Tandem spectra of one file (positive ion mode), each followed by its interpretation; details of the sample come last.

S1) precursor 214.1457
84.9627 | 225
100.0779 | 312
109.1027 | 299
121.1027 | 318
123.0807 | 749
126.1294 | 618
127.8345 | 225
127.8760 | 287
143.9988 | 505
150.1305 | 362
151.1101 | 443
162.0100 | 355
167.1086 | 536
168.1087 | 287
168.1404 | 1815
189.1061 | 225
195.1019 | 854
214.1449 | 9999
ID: Ion formula probably C11H20NO3+. RT 2.5 min.

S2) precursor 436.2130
107.0867 | 868 [C8H11+]
130.0487 | 1410
144.0123 | 2690 [C5H6NO2S+]
148.0636 | 737
159.0907 | 1084
162.0206 | 4685
186.1288 | 911 [C13H16N+]
187.1194 | 3991
204.1495 | 1692 [C12H18N3+]
287.1431 | 825 [C13H23N2O3S+ (loss of C5H11NO4)]
290.1457 | 2038
290.9495 | 1019
307.1728 | 4426
308.1719 | 1063
361.1812 | 1887 [C16H29N2O5S+ (loss of C2H5NO2)]
362.2537 | 803
363.1278 | 825
436.2108 | 9999 [C18H34N3O7S+ (precursor)]
ID: [M+H]+ of C18H33N3O7S; probably Glutamyl-S-(C8H17O)-cysteinylglycine, CCCCCCCC(O)SCC(NC(=O)CCC(N)C(=O)O)C(=O)NCC(=O)O or a near isomer. Likely class: Carboxylic acids and derivatives. Estimated probability 0.75. RT 2.1 min.
Chance of each structure for C18H33N3O7S [M+H]+: Glutamyl-S-(C8H17O)-cysteinylglycine, CCCCCCCC(O)SCC(NC(=O)CCC(N)C(=O)O)C(=O)NCC(=O)O, p=11% | NC(CCC(=O)NC(CSCCCCCCCCO)C(=O)NCC(=O)O)C(=O)O (in silico), p=5% | CCC(O)CCCCCSCC(NC(=O)CCC(N)C(=O)O)C(=O)NCC(=O)O (in silico), p=5% | none of these, p=79%

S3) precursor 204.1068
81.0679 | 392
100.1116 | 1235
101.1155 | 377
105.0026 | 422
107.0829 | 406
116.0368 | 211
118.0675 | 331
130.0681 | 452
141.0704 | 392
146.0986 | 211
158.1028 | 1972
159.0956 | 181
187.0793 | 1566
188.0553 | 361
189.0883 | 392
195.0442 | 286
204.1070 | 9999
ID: By mass alone: 100.1116 C6H14N+. Formula: undetermined. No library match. RT 2.1 min.

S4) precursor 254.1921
131.0842 | 120
141.1642 | 111
166.0597 | 123
167.0715 | 154
209.1192 | 194
210.1312 | 151
211.1341 | 191
212.1336 | 157
224.1005 | 126
224.1447 | 2842 [C16H18N+ (loss of C2H6)]
225.1531 | 298
226.1565 | 151
238.1624 | 92
242.0873 | 95
250.9299 | 101
254.1927 | 9999 [C18H24N+ (precursor)]
ID: Ion formula probably C18H24N+. A better scan would help confirm this. Estimated probability 0.78. RT 2.5 min.

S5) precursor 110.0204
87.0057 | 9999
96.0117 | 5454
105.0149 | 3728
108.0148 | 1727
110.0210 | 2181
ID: Probably not a sample metabolite as such: magnesium adduct ion, MgC2H7O2Na+. A better scan would help confirm this. Estimated probability 0.77. RT 2.3 min.

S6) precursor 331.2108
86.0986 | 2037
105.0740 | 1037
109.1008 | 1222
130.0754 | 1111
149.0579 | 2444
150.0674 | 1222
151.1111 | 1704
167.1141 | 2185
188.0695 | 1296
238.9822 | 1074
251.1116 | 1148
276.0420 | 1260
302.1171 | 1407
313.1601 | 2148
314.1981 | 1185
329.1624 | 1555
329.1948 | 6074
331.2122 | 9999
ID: Formula: undetermined. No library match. RT 2.3 min.

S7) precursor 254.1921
76.0258 | 167
147.1183 | 167 [C11H15+ (loss of C7H9N)]
165.0689 | 154
166.9724 | 250
171.1959 | 237
191.0076 | 160
195.1310 | 231
204.1118 | 154
208.1108 | 237
209.1252 | 192
213.0487 | 173
222.1286 | 154
224.1459 | 1758 [C16H18N+ (loss of C2H6)]
225.1534 | 840
231.0756 | 186
237.1085 | 199
239.1527 | 173
254.1920 | 9999 [C18H24N+ (precursor)]
ID: Ion formula probably C18H24N+. Estimated probability 0.66. RT 2.6 min.

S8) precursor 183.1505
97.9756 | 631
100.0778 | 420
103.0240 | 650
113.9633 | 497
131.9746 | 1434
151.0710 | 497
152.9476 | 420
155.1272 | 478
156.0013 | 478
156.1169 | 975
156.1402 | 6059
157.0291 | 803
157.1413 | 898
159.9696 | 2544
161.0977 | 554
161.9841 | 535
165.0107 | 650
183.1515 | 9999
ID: The ion is C10H19N2O+. A better scan would help confirm this. RT 2.4 min.

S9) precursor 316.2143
116.0705 | 749 [C5H10NO2+]
144.0667 | 8442 [C6H10NO3+ (loss of C10H20O2)]
145.0715 | 814
149.0627 | 767
158.0839 | 1266
186.0800 | 434
204.0902 | 2442
205.0959 | 363
263.9966 | 273
270.2114 | 446
316.2142 | 9999 [C16H30NO5+ (precursor)]
ID: Likely formula C16H29NO5 ([M+H]+, ion C16H30NO5+). A better scan would help confirm this. Estimated probability 0.75. RT 2.5 min.

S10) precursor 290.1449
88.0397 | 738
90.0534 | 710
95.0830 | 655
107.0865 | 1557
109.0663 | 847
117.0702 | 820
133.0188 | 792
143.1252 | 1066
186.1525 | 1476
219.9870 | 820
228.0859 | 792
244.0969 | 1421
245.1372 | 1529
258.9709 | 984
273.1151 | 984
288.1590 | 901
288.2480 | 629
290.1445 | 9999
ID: By mass alone: 109.0663 C7H9O+, 107.0865 C8H11+, 88.0397 C3H6NO2+. Formula: undetermined. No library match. RT 2.3 min.

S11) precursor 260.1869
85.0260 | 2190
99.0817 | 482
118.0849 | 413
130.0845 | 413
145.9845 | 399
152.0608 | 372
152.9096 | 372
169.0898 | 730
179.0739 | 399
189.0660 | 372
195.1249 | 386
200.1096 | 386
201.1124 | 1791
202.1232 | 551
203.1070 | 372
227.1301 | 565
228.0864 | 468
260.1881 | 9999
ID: The ion is C13H26NO4+. RT 2.1 min.

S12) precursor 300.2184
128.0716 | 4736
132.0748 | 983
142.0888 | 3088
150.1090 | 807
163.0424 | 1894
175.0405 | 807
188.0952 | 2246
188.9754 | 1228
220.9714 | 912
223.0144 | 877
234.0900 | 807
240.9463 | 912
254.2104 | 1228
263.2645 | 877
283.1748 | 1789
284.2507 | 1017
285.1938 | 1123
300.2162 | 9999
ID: Likely formula C16H29NO4 ([M+H]+, ion C16H30NO4+). RT 2.6 min.

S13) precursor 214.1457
107.0915 | 136
112.0656 | 127
116.0575 | 170
123.0837 | 170
126.0939 | 293
126.1273 | 909 [C8H16N+ (loss of C3H4O3)]
127.1324 | 123
150.1295 | 234 [C10H16N+ (loss of CH2O2 + H2O)]
151.1131 | 242 [C10H15O+ (loss of CH5NO2)]
159.1063 | 123
167.1083 | 123
168.1396 | 3347 [C10H18NO+ (loss of CH2O2)]
169.1445 | 200
172.1354 | 599 [C9H18NO2+ (loss of C2H2O)]
173.1362 | 208
192.9680 | 149
200.0972 | 153
214.1456 | 9999 [C11H20NO3+ (precursor)]
ID: Ion formula probably C11H20NO3+. Likely class: Carboxylic acids and derivatives. Estimated probability 0.61. RT 2.5 min.

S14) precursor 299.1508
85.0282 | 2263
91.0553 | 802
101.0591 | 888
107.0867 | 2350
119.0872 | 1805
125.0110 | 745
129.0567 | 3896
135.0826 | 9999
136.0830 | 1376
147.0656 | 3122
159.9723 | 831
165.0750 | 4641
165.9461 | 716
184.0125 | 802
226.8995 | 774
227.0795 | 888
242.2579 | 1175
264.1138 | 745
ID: The ion is C15H23O6+. A better scan would help confirm this. Some main peaks are unassigned, so the spectrum may be mixed. RT 2.2 min.

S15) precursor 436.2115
86.0954 | 887
111.1172 | 1359 [C8H15+]
116.0113 | 458
123.0551 | 610 [C6H7N2O+]
130.0253 | 485 [C3H4N3O3+]
144.0133 | 527 [C5H6NO2S+]
162.0251 | 5976
179.0601 | 485 [C12H7N2+]
187.1155 | 2441 [C10H19OS+]
188.1236 | 485 [C8H18N3S+]
288.1439 | 693
290.1426 | 1539
307.1708 | 3674 [C13H27N2O4S+ (loss of C5H7NO3)]
308.1825 | 499
361.1860 | 1484
371.1377 | 485
374.2162 | 527
436.2137 | 9999 [C18H34N3O7S+ (precursor)]
ID: Ion formula probably C18H34N3O7S+. Estimated probability 0.58. RT 2.1 min.
Chance of each structure for C18H33N3O7S [M+H]+: Glutamyl-S-(C8H17O)-cysteinylglycine, CCCCCCCC(O)SCC(NC(=O)CCC(N)C(=O)O)C(=O)NCC(=O)O, p=13% | CCC(O)CCCCCSCC(NC(=O)CCC(N)C(=O)O)C(=O)NCC(=O)O (in silico), p=5% | NC(CCC(=O)NC(CSCCCCCCCCO)C(=O)NCC(=O)O)C(=O)O (in silico), p=4% | none of these, p=78%

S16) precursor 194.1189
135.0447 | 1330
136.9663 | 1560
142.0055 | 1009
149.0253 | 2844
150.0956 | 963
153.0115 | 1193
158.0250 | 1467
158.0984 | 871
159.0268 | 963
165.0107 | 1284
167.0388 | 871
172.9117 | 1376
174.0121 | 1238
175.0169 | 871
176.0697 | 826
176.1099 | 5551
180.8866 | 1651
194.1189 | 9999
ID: The ion is C11H16NO2+. A better scan would help confirm this. RT 2.3 min.

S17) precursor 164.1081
94.0665 | 2248 [C6H8N+ (loss of C4H6O)]
95.0684 | 164
117.0557 | 210
120.0428 | 247
122.1009 | 384
124.0869 | 164
138.0147 | 201
152.1359 | 128
153.9725 | 164
164.1086 | 9999 [C10H14NO+ (precursor)]
ID: Likely formula C10H13NO ([M+H]+, ion C10H14NO+). Estimated probability 0.71. RT 2.5 min.
Chance of each structure for C10H13NO [M+H]+: N-(2-ethylphenyl)acetamide, CCc1ccccc1NC(C)=O, p=14% | N-(4-ethylphenyl)acetamide, CCc1ccc(NC(C)=O)cc1, p=5% | 2-methyl-1,2,3,4-tetrahydroquinolin-8-ol, CC1CCc2cccc(O)c2N1, p=3% | none of these, p=78%

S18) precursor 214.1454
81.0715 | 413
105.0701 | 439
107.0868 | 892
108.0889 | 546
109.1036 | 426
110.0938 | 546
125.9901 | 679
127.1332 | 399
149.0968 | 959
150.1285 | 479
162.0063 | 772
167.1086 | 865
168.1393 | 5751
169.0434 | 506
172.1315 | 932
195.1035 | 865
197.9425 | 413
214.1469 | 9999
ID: Losses from the precursor: CH2O2 to 168.1393. Candidate ion formulas, none certain: C11H20NO3+ 0.67. Top candidate: [M+H]+ of C11H19NO3. Under C11H20NO3+: main product ions: 168.1393 C10H18NO+, 167.1086 C10H15O2+, 150.1285 C10H16N+, 149.0968 C10H13O+, 107.0868 C8H11+, 105.0701 C8H9+, 81.0715 C6H9+. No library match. RT 2.5 min.

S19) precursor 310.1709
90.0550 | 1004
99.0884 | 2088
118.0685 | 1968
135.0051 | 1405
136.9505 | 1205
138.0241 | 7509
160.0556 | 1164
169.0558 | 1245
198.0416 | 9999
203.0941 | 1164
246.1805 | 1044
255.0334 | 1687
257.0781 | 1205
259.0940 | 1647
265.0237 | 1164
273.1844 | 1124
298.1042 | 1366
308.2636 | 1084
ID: By mass alone: 90.0550 C3H8NO2+. Formula: undetermined. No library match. RT 2.6 min.

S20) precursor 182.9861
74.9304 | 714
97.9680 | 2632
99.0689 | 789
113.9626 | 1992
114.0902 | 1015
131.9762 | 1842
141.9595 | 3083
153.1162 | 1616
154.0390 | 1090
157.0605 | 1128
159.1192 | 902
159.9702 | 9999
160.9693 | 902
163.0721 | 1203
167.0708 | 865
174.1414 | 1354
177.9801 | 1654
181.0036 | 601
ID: Reads as inorganic or metal-containing ion. Estimated probability 0.80. RT 2.1 min.

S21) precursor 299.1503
83.0480 | 1708
85.0285 | 1562 [C4H5O2+]
91.0600 | 812
95.0503 | 875 [C6H7O+]
99.0416 | 709
103.0405 | 2167 [C4H7O3+ (loss of C11H16O3)]
107.0840 | 1271
111.0447 | 3271 [C6H7O2+ (loss of C9H16O4)]
119.0885 | 2771
129.0553 | 5981 [C6H9O3+ (loss of C9H14O3)]
130.0557 | 1208
135.0824 | 9999 [C9H11O+ (loss of C6H12O5)]
135.1199 | 729
147.0685 | 3374
148.0621 | 709
165.0765 | 5102 [C6H13O5+ (loss of C9H10O)]
166.0809 | 1521
233.0856 | 687
ID: Ion formula probably C15H23O6+. Estimated probability 0.56. RT 2.1 min.

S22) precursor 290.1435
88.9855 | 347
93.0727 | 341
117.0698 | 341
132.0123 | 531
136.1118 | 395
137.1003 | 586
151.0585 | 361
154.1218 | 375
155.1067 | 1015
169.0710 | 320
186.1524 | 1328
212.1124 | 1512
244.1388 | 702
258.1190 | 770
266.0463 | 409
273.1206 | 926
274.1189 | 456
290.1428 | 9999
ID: Losses from the precursor: CH4O to 258.1190, CH2O2 to 244.1388. Formula: undetermined. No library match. RT 2.2 min.

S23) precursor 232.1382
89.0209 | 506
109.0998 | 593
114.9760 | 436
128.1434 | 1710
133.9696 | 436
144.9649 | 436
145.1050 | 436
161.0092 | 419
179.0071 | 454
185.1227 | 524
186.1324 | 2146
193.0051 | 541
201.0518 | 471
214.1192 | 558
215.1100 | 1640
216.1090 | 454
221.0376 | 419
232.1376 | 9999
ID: Losses from the precursor: CH2O2 to 186.1324. Candidate ion formulas, none certain: C11H22NO2S+ 0.65. Top candidate: [M+H]+ of C11H21NO2S. Under C11H22NO2S+: peaks explained: 215.1100 C11H19O2S+, 186.1324 C10H20NS+, 145.1050 C8H17S+, 128.1434 C8H18N+. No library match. RT 2.5 min.

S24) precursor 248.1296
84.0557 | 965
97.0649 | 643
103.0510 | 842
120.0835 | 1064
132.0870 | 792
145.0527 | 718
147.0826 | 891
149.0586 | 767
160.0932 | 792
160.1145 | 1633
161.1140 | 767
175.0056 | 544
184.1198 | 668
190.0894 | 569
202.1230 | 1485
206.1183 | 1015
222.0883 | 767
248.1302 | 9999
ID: Likely formula C14H17NO3 ([M+H]+, ion C14H18NO3+). RT 2.5 min.

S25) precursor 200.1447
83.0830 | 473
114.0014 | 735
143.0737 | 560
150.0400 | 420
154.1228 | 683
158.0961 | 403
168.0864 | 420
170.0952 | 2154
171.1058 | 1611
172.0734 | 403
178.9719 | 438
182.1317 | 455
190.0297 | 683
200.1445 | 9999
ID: The ion is C14H18N+. A better scan would help confirm this. RT 2.2 min.

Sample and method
Source: Mus musculus
Acquired on: Bruker impact HD (Q-TOF)
Preparation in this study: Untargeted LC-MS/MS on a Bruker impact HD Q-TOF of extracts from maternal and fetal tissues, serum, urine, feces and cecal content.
Run details: material: fetal brain; time: embryonic day 17.5
Project: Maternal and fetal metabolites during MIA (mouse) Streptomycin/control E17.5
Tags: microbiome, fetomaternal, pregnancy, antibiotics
